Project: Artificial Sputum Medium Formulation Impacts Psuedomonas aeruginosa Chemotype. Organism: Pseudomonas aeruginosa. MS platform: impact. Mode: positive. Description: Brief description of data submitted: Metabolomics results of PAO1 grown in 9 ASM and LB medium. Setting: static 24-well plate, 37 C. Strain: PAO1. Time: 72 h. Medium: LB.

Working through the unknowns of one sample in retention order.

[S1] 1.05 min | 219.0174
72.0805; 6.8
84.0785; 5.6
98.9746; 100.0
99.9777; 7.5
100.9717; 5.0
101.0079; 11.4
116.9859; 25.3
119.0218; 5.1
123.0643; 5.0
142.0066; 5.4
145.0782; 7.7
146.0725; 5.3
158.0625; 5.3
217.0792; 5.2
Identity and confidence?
Reads as inorganic or metal-containing ion. This scan alone may not settle the call. Estimated probability 0.78.

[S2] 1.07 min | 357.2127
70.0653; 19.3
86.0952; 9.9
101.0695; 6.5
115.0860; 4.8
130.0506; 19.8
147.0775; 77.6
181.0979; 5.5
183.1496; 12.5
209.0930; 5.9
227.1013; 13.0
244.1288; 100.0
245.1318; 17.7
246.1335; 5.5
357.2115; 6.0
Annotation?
Tentatively Ile-Pro-Gln, CCC(C)C(N)C(=O)N1CCCC1C(=O)NC(CCC(N)=O)C(=O)O or a related isomer (C16H28N4O5, [M+H]+). Estimated probability 0.52.
Chance of each structure for C16H28N4O5 [M+H]+: Ile-Pro-Gln, CCC(C)C(N)C(=O)N1CCCC1C(=O)NC(CCC(N)=O)C(=O)O (38%); Leu-Pro-Gln, CC(C)CC(N)C(=O)N1CCCC1C(=O)NC(CCC(N)=O)C(=O)O (20%); other (42%)
Peak assignments: 70.0653 C4H8N+; 115.0860 C5H11N2O+; 183.1496 C10H19N2O+; 227.1013 C10H15N2O4+; 244.1288 C10H18N3O4+; 357.2115 C16H29N4O5+ (precursor)

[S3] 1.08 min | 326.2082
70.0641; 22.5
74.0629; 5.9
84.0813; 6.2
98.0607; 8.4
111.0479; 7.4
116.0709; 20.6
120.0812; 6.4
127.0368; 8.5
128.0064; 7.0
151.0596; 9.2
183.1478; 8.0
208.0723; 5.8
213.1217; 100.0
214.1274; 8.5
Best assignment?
Composition C16H28N3O4+; not identified further. This scan alone may not settle the call.

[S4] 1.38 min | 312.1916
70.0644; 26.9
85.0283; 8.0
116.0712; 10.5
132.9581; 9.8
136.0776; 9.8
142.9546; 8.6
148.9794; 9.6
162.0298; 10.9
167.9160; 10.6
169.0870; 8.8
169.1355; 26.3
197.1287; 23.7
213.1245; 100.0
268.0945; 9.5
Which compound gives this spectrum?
Tentative composition C15H26N3O4+.

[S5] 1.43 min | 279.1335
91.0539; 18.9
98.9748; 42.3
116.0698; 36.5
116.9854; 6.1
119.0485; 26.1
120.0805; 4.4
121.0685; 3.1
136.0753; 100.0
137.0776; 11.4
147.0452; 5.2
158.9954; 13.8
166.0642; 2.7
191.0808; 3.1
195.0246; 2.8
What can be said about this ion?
Tentatively tyrosyl-proline, NC(Cc1ccc(O)cc1)C(=O)N1CCCC1C(=O)O or a related isomer (C14H18N2O4, [M+H]+). Estimated probability 0.68.
Chance of each structure for C14H18N2O4 [M+H]+: tyrosyl-proline, NC(Cc1ccc(O)cc1)C(=O)N1CCCC1C(=O)O (68%); other (32%)
Peak assignments: 91.0539 C7H7+; 116.0698 C5H10NO2+; 119.0485 C8H7O+; 120.0805 C8H10N+; 136.0753 C8H10NO+

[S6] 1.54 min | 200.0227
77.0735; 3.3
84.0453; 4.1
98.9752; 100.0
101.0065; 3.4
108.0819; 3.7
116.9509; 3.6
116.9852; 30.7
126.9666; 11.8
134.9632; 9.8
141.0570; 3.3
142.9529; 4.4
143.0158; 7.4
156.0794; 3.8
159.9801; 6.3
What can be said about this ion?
Reads as inorganic or metal-containing ion. Estimated probability 0.80.

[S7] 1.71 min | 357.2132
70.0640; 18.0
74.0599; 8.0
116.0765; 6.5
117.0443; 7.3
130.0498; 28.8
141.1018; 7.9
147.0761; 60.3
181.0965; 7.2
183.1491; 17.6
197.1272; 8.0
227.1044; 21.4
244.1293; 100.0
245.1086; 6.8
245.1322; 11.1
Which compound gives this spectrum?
Tentatively Ile-Pro-Gln, CCC(C)C(N)C(=O)N1CCCC1C(=O)NC(CCC(N)=O)C(=O)O or a related isomer (C16H28N4O5, [M+H]+). Estimated probability 0.52.
Chance of each structure for C16H28N4O5 [M+H]+: Ile-Pro-Gln, CCC(C)C(N)C(=O)N1CCCC1C(=O)NC(CCC(N)=O)C(=O)O (38%); Leu-Pro-Gln, CC(C)CC(N)C(=O)N1CCCC1C(=O)NC(CCC(N)=O)C(=O)O (20%); other (42%)
Peak assignments: 70.0640 C4H8N+; 74.0599 C3H8NO+; 117.0443 C7H5N2+; 130.0498 C5H8NO3+; 141.1018 C7H13N2O+; 147.0761 C5H11N2O3+; 181.0965 C9H13N2O2+; 183.1491 C10H19N2O+; 197.1272 C10H17N2O2+; 227.1044 C13H13N3O+•; 244.1293 C10H18N3O4+

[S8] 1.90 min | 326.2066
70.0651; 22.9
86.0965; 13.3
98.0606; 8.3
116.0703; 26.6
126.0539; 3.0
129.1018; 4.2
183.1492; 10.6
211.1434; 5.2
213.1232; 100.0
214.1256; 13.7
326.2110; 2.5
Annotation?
Tentatively Ile-Pro-Pro, CCC(C)C(N)C(=O)N1CCCC1C(=O)N1CCCC1C(=O)O or a related isomer (C16H27N3O4, [M+H]+). Estimated probability 0.52.
Chance of each structure for C16H27N3O4 [M+H]+: Ile-Pro-Pro, CCC(C)C(N)C(=O)N1CCCC1C(=O)N1CCCC1C(=O)O (34%); Leu-Pro-Pro, CC(C)CC(N)C(=O)N1CCCC1C(=O)N1CCCC1C(=O)O (30%); other (36%)
Peak assignments: 70.0651 C4H8N+; 86.0965 C5H12N+; 98.0606 C5H8NO+; 116.0703 C5H10NO2+; 129.1018 C6H13N2O+; 183.1492 C10H19N2O+; 211.1434 C11H19N2O2+; 213.1232 C10H17N2O3+

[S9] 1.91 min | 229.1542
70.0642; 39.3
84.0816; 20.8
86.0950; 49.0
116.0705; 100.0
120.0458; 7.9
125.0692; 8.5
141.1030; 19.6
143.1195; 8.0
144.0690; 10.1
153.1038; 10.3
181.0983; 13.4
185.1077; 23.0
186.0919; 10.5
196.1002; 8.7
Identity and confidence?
Likely formula C11H20N2O3 ([M+H]+, ion C11H21N2O3+).

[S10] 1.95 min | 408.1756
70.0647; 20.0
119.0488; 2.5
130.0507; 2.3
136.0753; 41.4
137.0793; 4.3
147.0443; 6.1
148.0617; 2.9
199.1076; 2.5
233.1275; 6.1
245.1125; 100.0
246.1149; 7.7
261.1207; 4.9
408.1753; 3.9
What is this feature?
[M+H]+ of C19H25N3O7; probably Tyr-Pro-Glu, NC(Cc1ccc(O)cc1)C(=O)N1CCCC1C(=O)NC(CCC(=O)O)C(=O)O or a near isomer. Class: Polypeptides. Estimated probability 0.76.
Chance of each structure for C19H25N3O7 [M+H]+: Tyr-Pro-Glu, NC(Cc1ccc(O)cc1)C(=O)N1CCCC1C(=O)NC(CCC(=O)O)C(=O)O (76%); other (24%)
Peak assignments: 70.0647 C4H8N+; 136.0753 C8H10NO+; 147.0443 C9H7O2+; 233.1275 C13H17N2O2+; 245.1125 C10H17N2O5+; 408.1753 C19H26N3O7+ (precursor)

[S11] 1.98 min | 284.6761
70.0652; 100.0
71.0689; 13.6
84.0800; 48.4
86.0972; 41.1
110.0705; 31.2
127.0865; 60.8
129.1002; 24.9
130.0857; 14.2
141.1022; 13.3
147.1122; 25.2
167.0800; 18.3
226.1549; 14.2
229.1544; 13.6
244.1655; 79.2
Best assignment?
Small ions: 84.0800 C5H10N+, 70.0652 C4H8N+. No confident formula. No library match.

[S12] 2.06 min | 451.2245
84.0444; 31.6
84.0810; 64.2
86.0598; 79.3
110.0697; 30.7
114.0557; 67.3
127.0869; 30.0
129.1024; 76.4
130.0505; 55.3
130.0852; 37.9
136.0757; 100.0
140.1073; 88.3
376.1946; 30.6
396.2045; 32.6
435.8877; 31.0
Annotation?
Small ions: 140.1073 C8H14NO+, 136.0757 C8H10NO+, 129.1024 C6H13N2O+, 127.0869 C6H11N2O+, 86.0598 C4H8NO+, 84.0810 C5H10N+, 84.0444 C4H6NO+. No confident formula. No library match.

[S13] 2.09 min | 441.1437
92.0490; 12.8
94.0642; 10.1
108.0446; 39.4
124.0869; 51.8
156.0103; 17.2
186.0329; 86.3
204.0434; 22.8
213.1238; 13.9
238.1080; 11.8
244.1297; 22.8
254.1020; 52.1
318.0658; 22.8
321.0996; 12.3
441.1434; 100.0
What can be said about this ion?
Likely Cc1cc(C)nc(NS(=O)(=O)c2ccc(NC3OC(CO)C(O)C(O)C3O)cc2)n1 (C18H24N4O7S, [M+H]+). Class: Benzene and substituted derivatives. Estimated probability 0.76.
Chance of each structure for C18H24N4O7S [M+H]+: Cc1cc(C)nc(NS(=O)(=O)c2ccc(NC3OC(CO)C(O)C(O)C3O)cc2)n1 (76%); other (24%)
Peak assignments: 92.0490 C6H6N+; 94.0642 C6H8N+; 108.0446 C6H6NO+; 124.0869 C6H10N3+; 156.0103 C6H6NO2S+; 213.1238 C10H17N2O3+; 254.1020 C12H16NO5+; 318.0658 C15H14N2O4S+•; 441.1434 C18H25N4O7S+ (precursor)

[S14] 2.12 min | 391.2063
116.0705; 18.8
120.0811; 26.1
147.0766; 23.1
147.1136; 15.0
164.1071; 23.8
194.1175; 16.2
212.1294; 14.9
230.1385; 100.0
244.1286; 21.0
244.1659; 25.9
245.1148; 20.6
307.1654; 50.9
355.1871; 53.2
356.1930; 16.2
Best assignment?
Likely formula C17H30N2O8 ([M+H]+, ion C17H31N2O8+). Class: Carboxylic acids and derivatives. This scan alone may not settle the call. Estimated probability 0.90.
Peak assignments: 116.0705 C5H10NO2+; 120.0811 C8H10N+; 147.0766 C5H11N2O3+; 164.1071 C10H14NO+; 194.1175 C11H16NO2+; 212.1294 C14H16N2+•; 230.1385 C11H20NO4+; 307.1654 C16H23N2O4+

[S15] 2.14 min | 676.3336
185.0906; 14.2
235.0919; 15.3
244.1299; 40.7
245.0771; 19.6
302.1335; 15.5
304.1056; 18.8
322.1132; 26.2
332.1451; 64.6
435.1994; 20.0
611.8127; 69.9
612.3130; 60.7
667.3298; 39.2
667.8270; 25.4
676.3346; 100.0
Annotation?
No confident formula. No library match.
